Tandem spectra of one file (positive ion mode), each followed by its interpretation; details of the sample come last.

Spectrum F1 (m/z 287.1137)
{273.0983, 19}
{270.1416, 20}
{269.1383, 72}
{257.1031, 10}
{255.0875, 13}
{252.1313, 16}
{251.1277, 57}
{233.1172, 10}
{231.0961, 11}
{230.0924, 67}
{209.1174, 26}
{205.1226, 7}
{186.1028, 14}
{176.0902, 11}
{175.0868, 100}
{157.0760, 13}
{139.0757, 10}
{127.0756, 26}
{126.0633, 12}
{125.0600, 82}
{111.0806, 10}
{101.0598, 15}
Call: Losses from the precursor: CH4O to 255.0875, C6H10O5 to 125.0600. Fragments with one fitting formula: 157.0760 C10H9N2+, 139.0757 C8H11O2+, 127.0756 C7H11O2+, 125.0600 C7H9O2+, 111.0806 C7H11O+, 101.0598 C5H9O2+. RT 181 s.

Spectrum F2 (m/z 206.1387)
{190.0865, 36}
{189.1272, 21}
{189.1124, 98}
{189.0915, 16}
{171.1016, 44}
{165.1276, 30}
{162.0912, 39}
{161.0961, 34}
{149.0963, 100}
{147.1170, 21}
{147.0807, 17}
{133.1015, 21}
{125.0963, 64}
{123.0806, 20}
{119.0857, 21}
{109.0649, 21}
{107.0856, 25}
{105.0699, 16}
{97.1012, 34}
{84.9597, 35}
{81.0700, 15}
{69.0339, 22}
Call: The ion is C9H20NO4+. Another ion of the same compound would help confirm this. RT 186 s.

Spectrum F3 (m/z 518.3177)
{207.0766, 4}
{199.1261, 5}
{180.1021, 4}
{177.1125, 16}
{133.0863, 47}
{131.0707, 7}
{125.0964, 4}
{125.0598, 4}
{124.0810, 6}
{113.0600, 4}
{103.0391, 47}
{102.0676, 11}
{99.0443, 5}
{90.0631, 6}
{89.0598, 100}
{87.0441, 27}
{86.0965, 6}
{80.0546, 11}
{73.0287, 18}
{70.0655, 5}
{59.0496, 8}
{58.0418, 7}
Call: Ion C22H48NO12+, likely [M+NH4]+ of C22H44O12; structure open. Class: Carboxylic acids and derivatives. RT 191 s.
Candidates for C22H44O12 [M+NH4]+, with the chance of each: CCOC(=O)COCCOCCOCCOCCOCCOCCOCCOCCOCCO (in silico) (0.20); COC(=O)CCOCCOCCOCCOCCOCCOCCOCCOCCOCCO (0.03); other (0.77)
Peaks: 59.0496 C3H7O+; 73.0287 C3H5O2+; 87.0441 C4H7O2+; 89.0598 C4H9O2+; 99.0443 C5H7O2+; 103.0391 C4H7O3+; 113.0600 C6H9O2+; 125.0964 C8H13O+; 131.0707 C6H11O3+; 133.0863 C6H13O3+; 177.1125 C8H17O4+; 180.1021 C10H14NO2+

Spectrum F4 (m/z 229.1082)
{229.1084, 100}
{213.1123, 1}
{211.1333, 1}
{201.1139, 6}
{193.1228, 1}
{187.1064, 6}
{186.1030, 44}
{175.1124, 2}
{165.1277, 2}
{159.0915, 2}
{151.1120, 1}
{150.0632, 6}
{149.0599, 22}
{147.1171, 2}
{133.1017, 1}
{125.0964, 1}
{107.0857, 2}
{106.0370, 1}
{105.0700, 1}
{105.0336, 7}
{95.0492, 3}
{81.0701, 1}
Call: Tentative composition C12H13N4O+. The call may need more than this one scan. RT 196 s.
Peaks: 95.0492 C6H7O+; 105.0336 C7H5O+; 107.0857 C8H11+; 186.1030 C11H12N3+ (loss of HNCO); 201.1139 C11H13N4+ (loss of CO); 229.1084 C12H13N4O+ (precursor)

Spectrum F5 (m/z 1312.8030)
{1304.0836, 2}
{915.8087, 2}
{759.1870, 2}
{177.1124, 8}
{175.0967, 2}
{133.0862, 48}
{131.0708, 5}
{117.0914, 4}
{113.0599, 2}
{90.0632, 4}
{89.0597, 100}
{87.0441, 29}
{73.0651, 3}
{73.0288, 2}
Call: [M+NH4]+ of C58H118O30; best candidate, uncertain: OCCOCCOCCOCCOCCOCCOCCOCCOCCOCCOCCOCCOCCOCCOCCOCCOCCOCCOCCOCCOCCOCCOCCOCCOCCOCCOCCOCCOCCO. RT 198 s.
Candidates for C58H118O30 [M+NH4]+, with the chance of each: OCCOCCOCCOCCOCCOCCOCCOCCOCCOCCOCCOCCOCCOCCOCCOCCOCCOCCOCCOCCOCCOCCOCCOCCOCCOCCOCCOCCOCCO (0.52); other (0.48)
Peaks: 87.0441 C4H7O2+; 89.0597 C4H9O2+; 131.0708 C6H11O3+; 133.0862 C6H13O3+; 177.1124 C8H17O4+

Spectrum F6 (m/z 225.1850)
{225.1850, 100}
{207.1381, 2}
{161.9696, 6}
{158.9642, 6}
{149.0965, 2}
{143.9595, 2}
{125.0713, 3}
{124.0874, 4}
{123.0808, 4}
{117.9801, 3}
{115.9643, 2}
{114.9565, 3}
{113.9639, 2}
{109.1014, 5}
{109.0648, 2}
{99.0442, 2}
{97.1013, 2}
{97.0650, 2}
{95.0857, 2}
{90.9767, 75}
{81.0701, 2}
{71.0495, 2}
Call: The ion is C14H25O2+. Another ion of the same compound would help confirm this. RT 286 s.

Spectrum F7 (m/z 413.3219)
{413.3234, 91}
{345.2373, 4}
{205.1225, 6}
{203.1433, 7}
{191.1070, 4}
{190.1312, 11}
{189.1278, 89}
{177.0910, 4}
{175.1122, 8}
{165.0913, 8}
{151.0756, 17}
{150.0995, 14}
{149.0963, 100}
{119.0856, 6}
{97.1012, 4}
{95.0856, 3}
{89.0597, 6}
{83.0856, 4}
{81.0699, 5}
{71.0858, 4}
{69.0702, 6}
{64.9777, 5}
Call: Fragments with one fitting formula: 165.0913 C10H13O2+, 151.0756 C9H11O2+, 149.0963 C10H13O+, 119.0856 C9H11+, 89.0597 C4H9O2+, 69.0702 C5H9+. RT 394 s.

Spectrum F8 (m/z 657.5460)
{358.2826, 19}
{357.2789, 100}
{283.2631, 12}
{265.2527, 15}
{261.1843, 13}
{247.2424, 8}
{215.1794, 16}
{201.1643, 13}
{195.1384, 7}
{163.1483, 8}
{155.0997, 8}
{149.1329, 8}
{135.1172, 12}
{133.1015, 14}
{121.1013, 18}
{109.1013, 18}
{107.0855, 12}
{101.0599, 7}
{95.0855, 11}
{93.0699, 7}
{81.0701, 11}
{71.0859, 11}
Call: Tentative composition C42H73O5+. RT 477 s.
Peaks: 71.0859 C5H11+; 81.0701 C6H9+; 93.0699 C7H9+; 95.0855 C7H11+; 101.0599 C5H9O2+; 107.0855 C8H11+; 109.1013 C8H13+; 121.1013 C9H13+; 133.1015 C10H13+; 135.1172 C10H15+; 149.1329 C11H17+; 163.1483 C12H19+; 195.1384 C12H19O2+; 201.1643 C15H21+; 215.1794 C16H23+; 247.2424 C18H31+; 261.1843 C17H25O2+; 265.2527 C18H33O+; 283.2631 C18H35O2+; 357.2789 C24H37O2+

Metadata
Organism or sample type: Homo sapiens
Mass spectrometer: Q Exactive
Study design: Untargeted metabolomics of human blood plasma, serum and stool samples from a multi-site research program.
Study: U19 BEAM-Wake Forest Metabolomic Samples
